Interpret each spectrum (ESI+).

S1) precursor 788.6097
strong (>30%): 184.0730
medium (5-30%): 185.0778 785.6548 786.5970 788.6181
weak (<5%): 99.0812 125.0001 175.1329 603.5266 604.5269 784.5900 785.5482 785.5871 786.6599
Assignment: Tentative composition C44H85NO8P+. The selected precursor is its M+2 isotope peak. Elutes at 11.5 min.

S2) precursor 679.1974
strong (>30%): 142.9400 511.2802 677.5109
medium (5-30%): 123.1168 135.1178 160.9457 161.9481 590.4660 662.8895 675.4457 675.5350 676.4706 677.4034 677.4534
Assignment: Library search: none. No confident formula. By mass alone: 135.1178 C10H15+, 123.1168 C9H15+. Elutes at 13.3 min.

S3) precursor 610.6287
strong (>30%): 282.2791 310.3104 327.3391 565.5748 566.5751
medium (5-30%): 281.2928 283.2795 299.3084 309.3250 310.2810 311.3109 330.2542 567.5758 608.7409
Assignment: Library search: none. No confident formula. Elutes at 13.6 min.

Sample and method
Species: Mus musculus
Mass spectrometer: maXis
Preparation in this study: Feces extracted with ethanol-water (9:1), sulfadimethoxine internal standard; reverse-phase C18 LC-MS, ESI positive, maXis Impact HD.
Time: 6 months
Method: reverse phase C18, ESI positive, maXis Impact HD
Health: obese only
Strain: C57Bl/6
Genotype: wild type
Antibiotics: none
Material: feces
Treatment: high-fat diet
Extract: ethanol-water (9:1)
Dataset: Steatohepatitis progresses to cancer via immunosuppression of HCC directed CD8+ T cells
